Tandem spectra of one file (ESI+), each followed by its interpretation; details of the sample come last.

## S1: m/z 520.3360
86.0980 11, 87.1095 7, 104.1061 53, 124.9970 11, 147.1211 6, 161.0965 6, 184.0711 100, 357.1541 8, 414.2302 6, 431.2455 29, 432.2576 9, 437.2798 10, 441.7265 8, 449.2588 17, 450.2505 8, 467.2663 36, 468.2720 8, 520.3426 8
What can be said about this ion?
Small ions: 104.1061 C5H14NO+. Often a marker: 104.1061 (choline); isomers are possible. No confident formula. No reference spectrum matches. Observed at 6.0 min.

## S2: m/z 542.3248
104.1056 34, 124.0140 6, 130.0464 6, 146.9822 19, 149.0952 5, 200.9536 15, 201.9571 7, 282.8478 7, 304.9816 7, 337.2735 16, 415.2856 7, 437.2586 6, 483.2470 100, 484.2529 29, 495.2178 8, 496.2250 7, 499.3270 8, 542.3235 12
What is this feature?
Likely the lipid LPC 18:2 (C26H50NO7P, [M+Na]+). Another ion of the same compound would help confirm this. (p = 0.80). Observed at 6.0 min.
Peak formulas, by exact mass: 130.0464 = C3H9NNaO3+; 146.9822 = C2H5NaO4P+; 149.0952 = C10H13O+; 337.2735 = C21H37O3+; 483.2470 = C23H41NaO7P+ loss of C3H9N; 542.3235 = C26H50NNaO7P+ precursor

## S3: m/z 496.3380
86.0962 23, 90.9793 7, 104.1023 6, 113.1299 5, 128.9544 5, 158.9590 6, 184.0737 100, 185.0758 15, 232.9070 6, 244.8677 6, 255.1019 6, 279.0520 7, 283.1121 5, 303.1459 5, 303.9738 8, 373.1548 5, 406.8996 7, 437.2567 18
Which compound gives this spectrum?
Tentative composition C24H51NO7P+. Class: Glycerophospholipids. (p = 0.84). Observed at 6.1 min.
Peak formulas, by exact mass: 86.0962 = C5H12N+; 184.0737 = C5H15NO4P+

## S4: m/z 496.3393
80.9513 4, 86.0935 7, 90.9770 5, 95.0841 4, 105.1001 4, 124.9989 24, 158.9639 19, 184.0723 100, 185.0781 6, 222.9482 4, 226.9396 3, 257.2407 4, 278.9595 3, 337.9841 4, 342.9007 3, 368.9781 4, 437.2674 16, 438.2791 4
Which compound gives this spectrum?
The ion is C24H51NO7P+. Class: Glycerophospholipids. A better scan would help confirm this. (p = 0.98). Observed at 6.1 min.
Peak formulas, by exact mass: 124.9989 = C2H6O4P+; 184.0723 = C5H15NO4P+; 437.2674 = C21H42O7P+ loss of C3H9N

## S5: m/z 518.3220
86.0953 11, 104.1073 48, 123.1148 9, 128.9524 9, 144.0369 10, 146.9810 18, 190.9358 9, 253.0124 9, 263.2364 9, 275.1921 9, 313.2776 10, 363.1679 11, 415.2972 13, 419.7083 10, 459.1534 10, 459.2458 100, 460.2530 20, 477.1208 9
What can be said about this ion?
Tentatively the lipid LPC 16:0 (C24H50NO7P, [M+Na]+). (p = 0.68). Observed at 6.2 min.
Peak formulas, by exact mass: 104.1073 = C5H14NO+; 146.9810 = C2H5NaO4P+; 263.2364 = C18H31O+; 313.2776 = C22H35N+•; 415.2972 = C23H44O4P+; 459.2458 = C21H41NaO7P+ loss of C3H9N

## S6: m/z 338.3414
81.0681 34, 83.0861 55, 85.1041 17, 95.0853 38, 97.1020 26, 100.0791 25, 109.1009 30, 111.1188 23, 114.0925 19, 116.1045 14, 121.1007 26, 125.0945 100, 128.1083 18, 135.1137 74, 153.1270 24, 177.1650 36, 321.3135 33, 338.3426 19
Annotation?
The ion is C22H44NO+. Observed at 6.3 min.

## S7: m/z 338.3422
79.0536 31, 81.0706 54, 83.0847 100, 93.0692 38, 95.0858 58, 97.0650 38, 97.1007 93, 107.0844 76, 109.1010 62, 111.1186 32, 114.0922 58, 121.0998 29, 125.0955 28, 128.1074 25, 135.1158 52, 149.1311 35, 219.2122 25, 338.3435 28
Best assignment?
Ion C22H44NO+, likely [M+H]+ of C22H43NO; structure open. Class: Fatty Acyls. (p = 0.93). Observed at 6.4 min.
Peak formulas, by exact mass: 79.0536 = C6H7+; 81.0706 = C6H9+; 83.0847 = C6H11+; 93.0692 = C7H9+; 95.0858 = C7H11+; 97.0650 = C6H9O+; 97.1007 = C7H13+; 109.1010 = C8H13+; 125.0955 = C8H13O+; 128.1074 = C7H14NO+; 135.1158 = C10H15+; 338.3435 = C22H44NO+ precursor

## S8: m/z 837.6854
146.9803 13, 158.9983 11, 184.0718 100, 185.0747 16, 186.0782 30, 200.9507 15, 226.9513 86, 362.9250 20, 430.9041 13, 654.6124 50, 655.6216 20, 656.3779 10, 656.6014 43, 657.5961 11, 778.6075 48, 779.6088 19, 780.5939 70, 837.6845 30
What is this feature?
Tentative composition C49H94N2O6P+. Observed at 6.6 min.

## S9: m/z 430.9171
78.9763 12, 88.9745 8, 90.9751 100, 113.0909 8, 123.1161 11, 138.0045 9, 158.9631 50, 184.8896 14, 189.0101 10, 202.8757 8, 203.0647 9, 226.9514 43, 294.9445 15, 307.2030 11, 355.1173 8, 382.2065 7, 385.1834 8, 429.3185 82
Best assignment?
Reads as inorganic or metal-containing ion. (p = 0.80). Observed at 6.7 min.

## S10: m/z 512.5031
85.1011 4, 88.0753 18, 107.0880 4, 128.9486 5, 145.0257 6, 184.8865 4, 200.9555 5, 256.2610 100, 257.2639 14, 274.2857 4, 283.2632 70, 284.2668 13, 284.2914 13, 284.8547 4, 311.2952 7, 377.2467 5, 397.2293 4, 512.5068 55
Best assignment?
The ion is C32H66NO3+. A better scan would help confirm this. Observed at 6.7 min.

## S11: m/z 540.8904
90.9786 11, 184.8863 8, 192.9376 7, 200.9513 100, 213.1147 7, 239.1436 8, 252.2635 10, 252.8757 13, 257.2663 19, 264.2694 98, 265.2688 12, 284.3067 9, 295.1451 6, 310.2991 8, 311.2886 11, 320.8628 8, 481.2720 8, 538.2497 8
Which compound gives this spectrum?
Reads as inorganic or metal-containing ion. A better scan would help confirm this. (p = 0.64). Observed at 6.8 min.

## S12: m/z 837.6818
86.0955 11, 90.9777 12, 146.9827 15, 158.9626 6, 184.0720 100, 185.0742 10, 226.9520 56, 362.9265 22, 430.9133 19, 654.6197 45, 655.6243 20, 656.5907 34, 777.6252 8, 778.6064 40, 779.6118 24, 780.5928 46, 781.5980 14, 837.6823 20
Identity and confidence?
The ion is C47H95N2NaO6P+. A better scan would help confirm this. (p = 0.96). Observed at 6.8 min.
Peak formulas, by exact mass: 86.0955 = C5H12N+; 654.6197 = C44H80NO2+; 656.5907 = C41H79NNaO3+; 777.6252 = C44H87N2NaO5P+ loss of C3H8O; 778.6064 = C44H86NNaO6P+ loss of C3H9N; 837.6823 = C47H95N2NaO6P+ precursor

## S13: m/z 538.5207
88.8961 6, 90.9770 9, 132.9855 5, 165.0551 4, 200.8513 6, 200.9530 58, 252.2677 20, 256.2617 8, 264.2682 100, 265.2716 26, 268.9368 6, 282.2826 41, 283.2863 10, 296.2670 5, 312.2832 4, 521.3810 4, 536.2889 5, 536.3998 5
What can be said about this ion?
Likely the lipid Cer 34:1;O2 (C34H67NO3, [M+H]+). Observed at 6.8 min.

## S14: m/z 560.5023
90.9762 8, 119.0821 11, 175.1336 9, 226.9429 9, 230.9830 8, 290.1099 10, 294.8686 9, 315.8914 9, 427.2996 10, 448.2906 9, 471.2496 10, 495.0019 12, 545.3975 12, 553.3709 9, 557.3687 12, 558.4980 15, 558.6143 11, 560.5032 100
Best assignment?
The ion is C34H67NNaO3+. Another ion of the same compound would help confirm this. Observed at 6.8 min.

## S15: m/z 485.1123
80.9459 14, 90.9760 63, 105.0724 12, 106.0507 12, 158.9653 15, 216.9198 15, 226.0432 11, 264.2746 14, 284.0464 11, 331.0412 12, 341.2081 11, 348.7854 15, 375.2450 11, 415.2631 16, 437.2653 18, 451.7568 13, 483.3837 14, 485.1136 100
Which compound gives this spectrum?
The ion is C23H21F3N2NaO3S+. Another ion of the same compound would help confirm this. Observed at 6.8 min.

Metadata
Species: Cutibacterium acnes
MS platform: maXis
Time: 72 h anaerobic incubation
Extract: methanol
Method: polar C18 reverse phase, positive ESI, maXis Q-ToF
Material: bacterial culture
Strain: Propionibacterium acnes HL038PA1
Medium: fecal culture medium with bile salts
Project: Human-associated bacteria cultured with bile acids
